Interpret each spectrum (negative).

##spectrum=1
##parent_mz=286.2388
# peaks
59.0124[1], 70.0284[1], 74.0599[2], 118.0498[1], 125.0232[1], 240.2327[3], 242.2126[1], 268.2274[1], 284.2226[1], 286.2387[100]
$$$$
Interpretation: Losses from the precursor: H2O to 268.2274, CH2O2 to 240.2327. Formula: undetermined. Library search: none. Energy setting: 27.5.

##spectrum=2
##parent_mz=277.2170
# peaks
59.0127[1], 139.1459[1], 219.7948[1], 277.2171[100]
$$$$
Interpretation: Ion formula probably C18H29O2-. Energy setting: 27.5.

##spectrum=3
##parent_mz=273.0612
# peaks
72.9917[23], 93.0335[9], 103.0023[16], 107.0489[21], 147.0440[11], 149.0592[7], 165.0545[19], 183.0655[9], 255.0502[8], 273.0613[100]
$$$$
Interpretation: Ion formula C11H13O8-; adduct and structure open. Energy setting: 27.5.

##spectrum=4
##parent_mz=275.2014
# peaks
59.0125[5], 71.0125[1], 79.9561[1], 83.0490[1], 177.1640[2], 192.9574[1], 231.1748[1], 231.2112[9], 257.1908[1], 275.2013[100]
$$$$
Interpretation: Losses from the precursor: H2O to 257.1908, CO2 to 231.2112. Formula: undetermined. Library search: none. Energy setting: 27.5.

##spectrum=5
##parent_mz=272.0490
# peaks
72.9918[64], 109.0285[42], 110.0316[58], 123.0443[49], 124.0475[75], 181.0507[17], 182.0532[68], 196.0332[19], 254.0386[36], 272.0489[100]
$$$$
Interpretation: Losses from the precursor: H2O to 254.0386. Formula: undetermined. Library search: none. Energy setting: 27.5.

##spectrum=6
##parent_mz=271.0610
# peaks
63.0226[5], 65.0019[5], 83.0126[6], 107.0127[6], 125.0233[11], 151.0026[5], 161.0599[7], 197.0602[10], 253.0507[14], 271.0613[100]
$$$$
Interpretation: Losses from the precursor: H2O to 253.0507, C2H2O3 to 197.0602. Formula: undetermined. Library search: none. Energy setting: 27.5.

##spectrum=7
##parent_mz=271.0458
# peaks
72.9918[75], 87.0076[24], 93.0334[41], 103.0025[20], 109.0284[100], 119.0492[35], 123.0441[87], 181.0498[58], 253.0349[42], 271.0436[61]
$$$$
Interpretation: Losses from the precursor: H2O to 253.0349. Formula: undetermined. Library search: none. Energy setting: 27.5.

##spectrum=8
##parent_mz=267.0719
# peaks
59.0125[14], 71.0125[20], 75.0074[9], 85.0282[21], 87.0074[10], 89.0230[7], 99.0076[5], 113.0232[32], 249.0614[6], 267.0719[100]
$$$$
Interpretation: Ion formula probably C9H15O9-. This spectrum alone may not be enough to confirm it. Energy setting: 27.5.

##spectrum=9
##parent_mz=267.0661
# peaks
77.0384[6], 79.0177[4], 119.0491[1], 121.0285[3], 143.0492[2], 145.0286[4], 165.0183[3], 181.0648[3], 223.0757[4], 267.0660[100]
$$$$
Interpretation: Likely formula C16H12O4 ([M-H]-, ion C16H11O4-). Energy setting: 27.5.

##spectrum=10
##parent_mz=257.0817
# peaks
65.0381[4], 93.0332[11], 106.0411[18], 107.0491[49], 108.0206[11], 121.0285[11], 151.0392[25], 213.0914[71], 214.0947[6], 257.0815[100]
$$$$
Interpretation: Losses from the precursor: CO2 to 213.0914. Small ions: 108.0206 C4H2N3O-, 106.0411 C5H4N3-. Formula: undetermined. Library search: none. Energy setting: 27.5.

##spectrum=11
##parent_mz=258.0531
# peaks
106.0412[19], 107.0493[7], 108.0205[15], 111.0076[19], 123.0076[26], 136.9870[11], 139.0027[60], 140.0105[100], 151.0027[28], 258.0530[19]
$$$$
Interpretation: Small ions: 108.0205 C4H2N3O-, 106.0412 C5H4N3-. Formula: undetermined. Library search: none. Energy setting: 27.5.

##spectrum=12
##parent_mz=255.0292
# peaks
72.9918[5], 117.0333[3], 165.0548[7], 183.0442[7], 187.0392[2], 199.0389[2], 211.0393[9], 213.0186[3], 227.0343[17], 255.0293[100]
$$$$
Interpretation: Losses from the precursor: CO to 227.0343, C2H2O to 213.0186, CO2 to 211.0393. Ranked ion formulas (unconfirmed): C6H11N2O7S- (59% of fragment height). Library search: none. Energy setting: 27.5.

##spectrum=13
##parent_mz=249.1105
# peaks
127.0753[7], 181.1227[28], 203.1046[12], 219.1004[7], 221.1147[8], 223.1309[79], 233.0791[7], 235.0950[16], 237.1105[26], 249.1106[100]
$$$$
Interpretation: Losses from the precursor: CO to 221.1147, CH2O2 to 203.1046. Formula: undetermined. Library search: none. Energy setting: 27.5.

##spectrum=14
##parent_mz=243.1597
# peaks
57.0331[2], 143.0489[1], 153.1275[1], 165.1278[1] [C11H17O-], 179.1428[1], 181.1227[2] [C11H17O2-], 183.1381[9] [C11H19O2-], 197.1541[8] [C12H21O2-], 199.0394[5], 243.1598[100] [C13H23O4- precursor]
$$$$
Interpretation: Ion formula probably C13H23O4-. (p = 0.80). Energy setting: 27.5.

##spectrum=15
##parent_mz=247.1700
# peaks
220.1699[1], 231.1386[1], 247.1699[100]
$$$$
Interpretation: Likely formula C16H24O2 ([M-H]-, ion C16H23O2-). Energy setting: 27.5.

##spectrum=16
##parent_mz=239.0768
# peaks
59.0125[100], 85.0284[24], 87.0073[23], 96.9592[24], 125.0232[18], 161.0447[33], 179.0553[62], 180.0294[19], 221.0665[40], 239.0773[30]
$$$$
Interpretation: Losses from the precursor: H2O to 221.0665, C2H4O2 to 179.0553, C6H12O6 to 59.0125. Formula: undetermined. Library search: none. Energy setting: 27.5.

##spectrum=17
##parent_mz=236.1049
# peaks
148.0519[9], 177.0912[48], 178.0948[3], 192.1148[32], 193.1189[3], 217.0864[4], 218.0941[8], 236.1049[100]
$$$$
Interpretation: Losses from the precursor: H2O to 218.0941, CO2 to 192.1148. Formula: undetermined. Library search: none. Energy setting: 27.5.

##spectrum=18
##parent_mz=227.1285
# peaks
83.0489[6], 84.0203[4], 163.1120[5] [C11H15O-], 209.1176[100] [C12H17O3-], 210.1212[9], 227.1287[5] [C12H19O4- precursor]
$$$$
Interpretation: Ion formula probably C12H19O4-. This spectrum alone may not be enough to confirm it. (p = 0.62). Energy setting: 27.5.

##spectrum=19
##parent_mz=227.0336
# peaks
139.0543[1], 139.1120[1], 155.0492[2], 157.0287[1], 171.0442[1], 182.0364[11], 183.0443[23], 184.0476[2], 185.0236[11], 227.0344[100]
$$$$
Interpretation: Losses from the precursor: C2H2O to 185.0236, CO2 to 183.0443. Ranked ion formulas (unconfirmed): C7H8N4O3P- (78% of fragment height). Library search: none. Energy setting: 27.5.

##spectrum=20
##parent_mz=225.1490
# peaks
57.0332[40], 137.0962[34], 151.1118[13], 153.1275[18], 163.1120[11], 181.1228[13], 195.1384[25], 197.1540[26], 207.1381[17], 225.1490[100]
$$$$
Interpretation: Losses from the precursor: H2O to 207.1381, CO to 197.1540, CH2O to 195.1384. Formula: undetermined. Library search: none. Energy setting: 27.5.

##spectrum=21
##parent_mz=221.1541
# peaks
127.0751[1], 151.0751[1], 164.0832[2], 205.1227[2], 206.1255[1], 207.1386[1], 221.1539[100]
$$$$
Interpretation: Ion formula C14H21O2-; adduct and structure open. Energy setting: 27.5.

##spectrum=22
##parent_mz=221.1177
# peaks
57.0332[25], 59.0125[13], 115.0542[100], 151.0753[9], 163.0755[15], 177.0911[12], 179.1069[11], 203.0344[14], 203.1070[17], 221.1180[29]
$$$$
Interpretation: Losses from the precursor: H2O to 203.1070, C2H2O to 179.1069. Formula: undetermined. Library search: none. Energy setting: 27.5.

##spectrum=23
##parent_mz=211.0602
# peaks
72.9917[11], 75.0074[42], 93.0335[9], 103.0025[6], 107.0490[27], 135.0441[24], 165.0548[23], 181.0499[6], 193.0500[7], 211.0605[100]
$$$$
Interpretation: Ion formula probably C10H11O5-. Energy setting: 27.5.

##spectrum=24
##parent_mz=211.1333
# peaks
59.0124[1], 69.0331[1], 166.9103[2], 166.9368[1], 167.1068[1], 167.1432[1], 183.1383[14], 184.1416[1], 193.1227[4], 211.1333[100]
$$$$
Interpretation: Losses from the precursor: H2O to 193.1227, CO to 183.1383, CO2 to 167.1432. Formula: undetermined. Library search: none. Energy setting: 27.5.

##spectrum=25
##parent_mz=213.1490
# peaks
183.1382[28] [C11H19O2-], 184.1414[2], 195.1385[24] [C12H19O2-], 196.1415[2], 213.1490[100] [C12H21O3- precursor]
$$$$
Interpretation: Likely formula C12H22O3 ([M-H]-, ion C12H21O3-). (p = 1.00). Energy setting: 27.5.

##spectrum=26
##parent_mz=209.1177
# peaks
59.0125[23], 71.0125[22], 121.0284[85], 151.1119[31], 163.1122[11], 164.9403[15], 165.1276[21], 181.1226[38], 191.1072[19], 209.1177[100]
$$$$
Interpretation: Ion formula probably C12H17O3-. This spectrum alone may not be enough to confirm it. Energy setting: 27.5.

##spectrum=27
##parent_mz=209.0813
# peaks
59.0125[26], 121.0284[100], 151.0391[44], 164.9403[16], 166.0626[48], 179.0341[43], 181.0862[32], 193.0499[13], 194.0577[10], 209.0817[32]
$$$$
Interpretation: Likely formula C11H14O4 ([M-H]-, ion C11H13O4-). Energy setting: 27.5.

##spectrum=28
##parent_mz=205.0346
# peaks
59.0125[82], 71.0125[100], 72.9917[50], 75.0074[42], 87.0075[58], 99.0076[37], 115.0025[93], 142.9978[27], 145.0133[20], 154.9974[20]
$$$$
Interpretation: Ion formula probably C7H9O7-. This spectrum alone may not be enough to confirm it. Energy setting: 27.5.

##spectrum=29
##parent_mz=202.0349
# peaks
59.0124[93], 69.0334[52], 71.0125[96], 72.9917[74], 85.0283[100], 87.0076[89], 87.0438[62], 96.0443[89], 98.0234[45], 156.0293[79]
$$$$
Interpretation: Losses from the precursor: CH2O2 to 156.0293, C5H7NO3 to 72.9917. Formula: undetermined. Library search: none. Energy setting: 27.5.

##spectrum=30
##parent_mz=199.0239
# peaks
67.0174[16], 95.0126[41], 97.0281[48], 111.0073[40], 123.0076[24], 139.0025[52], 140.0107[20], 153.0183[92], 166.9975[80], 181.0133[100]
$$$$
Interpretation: Ion formula C8H7O6-; adduct and structure open. Energy setting: 27.5.

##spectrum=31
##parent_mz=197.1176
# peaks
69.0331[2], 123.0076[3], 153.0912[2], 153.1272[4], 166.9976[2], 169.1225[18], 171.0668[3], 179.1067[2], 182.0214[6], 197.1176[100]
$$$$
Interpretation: Ion formula probably C11H17O3-. This spectrum alone may not be enough to confirm it. Energy setting: 27.5.

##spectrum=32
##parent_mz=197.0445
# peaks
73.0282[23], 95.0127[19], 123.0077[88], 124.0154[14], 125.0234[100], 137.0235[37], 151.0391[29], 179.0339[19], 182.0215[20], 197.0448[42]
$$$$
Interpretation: Losses from the precursor: H2O to 179.0339, CH2O2 to 151.0391, C2H4O2 to 137.0235. Ranked ion formulas (unconfirmed): C4H10ClN4O3- (90% of fragment height). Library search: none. Energy setting: 27.5.

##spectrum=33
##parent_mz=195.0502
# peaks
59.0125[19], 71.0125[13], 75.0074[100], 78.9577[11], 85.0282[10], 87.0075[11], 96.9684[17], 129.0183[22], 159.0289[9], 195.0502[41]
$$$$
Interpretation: Tentatively Gluconic acid, O=C(O)C(O)C(O)C(O)C(O)CO or a related isomer (C6H12O7, [M-H]-). Energy setting: 27.5.

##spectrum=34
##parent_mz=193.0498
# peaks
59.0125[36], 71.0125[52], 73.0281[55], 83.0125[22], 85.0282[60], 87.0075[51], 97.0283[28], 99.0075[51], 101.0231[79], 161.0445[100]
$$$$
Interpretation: Formula: undetermined. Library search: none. Energy setting: 27.5.

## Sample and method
Study organism: Cheniella glauca
Mass spectrometer: Q Exactive
Dataset: Reference metabolome of Cheniella glauca, several tissues, redundant spectra removed
